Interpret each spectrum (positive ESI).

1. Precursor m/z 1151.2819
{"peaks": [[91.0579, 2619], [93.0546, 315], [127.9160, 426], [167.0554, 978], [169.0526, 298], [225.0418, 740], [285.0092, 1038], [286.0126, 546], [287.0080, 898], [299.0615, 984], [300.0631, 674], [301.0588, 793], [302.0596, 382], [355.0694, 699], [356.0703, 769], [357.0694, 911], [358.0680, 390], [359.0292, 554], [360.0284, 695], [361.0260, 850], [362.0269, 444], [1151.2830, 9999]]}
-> Low-mass fragments fit 93.0546 C3H9O3+. Elutes at 14.5 min.

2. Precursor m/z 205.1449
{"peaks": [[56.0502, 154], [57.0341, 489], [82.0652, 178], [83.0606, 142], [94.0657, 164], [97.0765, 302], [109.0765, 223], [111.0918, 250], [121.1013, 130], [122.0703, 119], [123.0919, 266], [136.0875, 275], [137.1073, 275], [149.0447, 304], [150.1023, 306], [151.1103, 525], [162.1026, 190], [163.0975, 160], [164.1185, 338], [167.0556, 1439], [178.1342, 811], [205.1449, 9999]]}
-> Precursor loses HCN to 178.1342, C3H6 to 163.0975. Low-mass fragments fit 164.1185 C9H14N3+, 162.1026 C9H12N3+, 137.1073 C8H13N2+, 136.0875 C7H10N3+, 123.0919 C7H11N2+, 111.0918 C6H11N2+, 109.0765 C6H9N2+, 97.0765 C5H9N2+, 94.0657 C6H8N+, 83.0606 C4H7N2+, 82.0652 C5H8N+, 57.0341 C3H5O+. Elutes at 16.4 min.

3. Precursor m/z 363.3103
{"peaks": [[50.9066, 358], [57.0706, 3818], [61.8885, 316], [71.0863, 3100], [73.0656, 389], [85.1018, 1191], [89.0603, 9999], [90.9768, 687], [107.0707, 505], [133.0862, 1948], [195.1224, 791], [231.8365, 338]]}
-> Likely 3,6,9,12-Tetraoxatetracosan-1-ol, CCCCCCCCCCCCOCCOCCOCCOCCO or a close isomer (C20H42O5, [M+H]+). Class: Organooxygen compounds. Estimated probability 0.90. Elutes at 15.1 min.
Assigned peaks: 195.1224: C8H19O5+; 107.0707: C4H11O3+; 85.1018: C6H13+; 71.0863: C5H11+; 57.0706: C4H9+
Chance of each structure for C20H42O5 [M+H]+: 3,6,9,12-Tetraoxatetracosan-1-ol, CCCCCCCCCCCCOCCOCCOCCOCCO 90%; not listed 10%

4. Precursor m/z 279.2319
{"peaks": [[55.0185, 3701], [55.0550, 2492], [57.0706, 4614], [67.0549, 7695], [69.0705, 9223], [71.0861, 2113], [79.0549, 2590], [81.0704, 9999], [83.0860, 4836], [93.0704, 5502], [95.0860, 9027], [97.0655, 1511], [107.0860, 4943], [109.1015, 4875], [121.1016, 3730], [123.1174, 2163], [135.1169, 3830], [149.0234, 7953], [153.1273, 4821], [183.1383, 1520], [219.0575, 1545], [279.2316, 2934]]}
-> Tentatively the lipid FA 18:2;O (C18H32O3, [M+H-H2O]+). Estimated probability 0.54. Elutes at 12.0 min.
Assigned peaks: 279.2316: precursor; 183.1383: C11H19O2+ (loss of C7H12); 153.1273: C10H17O+; 135.1169: C10H15+; 123.1174: C9H15+; 121.1016: C9H13+; 109.1015: C8H13+; 107.0860: C8H11+; 97.0655: C6H9O+; 95.0860: C7H11+; 93.0704: C7H9+; 83.0860: C6H11+; 81.0704: C6H9+; 79.0549: C6H7+; 71.0861: C5H11+; 69.0705: C5H9+; 67.0549: C5H7+; 57.0706: C4H9+; 55.0550: C4H7+; 55.0185: C3H3O+

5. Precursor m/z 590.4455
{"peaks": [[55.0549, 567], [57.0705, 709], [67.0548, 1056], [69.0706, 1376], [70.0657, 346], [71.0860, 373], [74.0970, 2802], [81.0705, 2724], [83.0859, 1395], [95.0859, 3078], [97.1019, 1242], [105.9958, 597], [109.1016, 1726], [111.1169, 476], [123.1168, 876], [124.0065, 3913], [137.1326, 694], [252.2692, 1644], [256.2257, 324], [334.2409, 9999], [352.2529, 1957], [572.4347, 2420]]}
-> C32H64NO6S+; most likely C32H63NO6S as [M+H]+. No structure assigned. Class: Fatty Acyls. Estimated probability 0.90. Elutes at 15.1 min.
Assigned peaks: 572.4347: C32H62NO5S+ (loss of H2O); 352.2529: C17H38NO4S+; 252.2692: C17H34N+; 137.1326: C10H17+; 124.0065: C2H6NO3S+; 123.1168: C9H15+; 111.1169: C8H15+; 109.1016: C8H13+; 105.9958: C2H4NO2S+; 97.1019: C7H13+; 95.0859: C7H11+; 83.0859: C6H11+; 81.0705: C6H9+; 74.0970: C4H12N+; 69.0706: C5H9+; 67.0548: C5H7+; 57.0705: C4H9+; 55.0549: C4H7+
Chance of each structure for C32H63NO6S [M+H]+: CC(C)CCCCCCCCCCCC(O)C(CS(=O)(=O)O)NC(=O)C(=O)CCCCCCCCCCC(C)C 30%; CCCCCC=CCCCCCCC(O)C(=O)NC(CS(=O)(=O)O)C(O)CCCCCCCCCCCCCC 30%; not listed 40%

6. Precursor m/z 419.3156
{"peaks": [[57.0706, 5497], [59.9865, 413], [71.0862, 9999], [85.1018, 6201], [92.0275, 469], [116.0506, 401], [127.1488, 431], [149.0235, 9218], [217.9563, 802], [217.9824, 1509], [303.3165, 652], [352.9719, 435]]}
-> Ranked ion formulas (unconfirmed): C26H43O4+ 0.89. If right, neutral C26H42O4, [M+H]+. Assuming C26H43O4+: main product ions: 149.0235 C8H5O3+, 127.1488 C9H19+, 85.1018 C6H13+, 71.0862 C5H11+, 57.0706 C4H9+. Elutes at 18.0 min.

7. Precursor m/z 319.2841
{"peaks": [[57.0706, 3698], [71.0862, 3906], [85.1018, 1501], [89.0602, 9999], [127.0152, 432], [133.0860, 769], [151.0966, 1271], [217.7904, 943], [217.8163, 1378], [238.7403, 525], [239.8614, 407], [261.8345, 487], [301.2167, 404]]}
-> C18H39O4+; most likely C18H38O4 as [M+H]+. No structure assigned. Class: Organooxygen compounds. Estimated probability 0.97. Elutes at 14.9 min.
Assigned peaks: 151.0966: C6H15O4+; 85.1018: C6H13+; 71.0862: C5H11+; 57.0706: C4H9+
Chance of each structure for C18H38O4 [M+H]+: Triethylene Glycol Monododecyl Ether, CCCCCCCCCCCCOCCOCCOCCO 30%; not listed 70%

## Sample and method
Organism: Fischerella muscicola PCC 7414
Acquired on: Q Exactive HF
Extract: solid phase extraction
Material: culture supernatant
Setting: shaking flask culture
Dataset: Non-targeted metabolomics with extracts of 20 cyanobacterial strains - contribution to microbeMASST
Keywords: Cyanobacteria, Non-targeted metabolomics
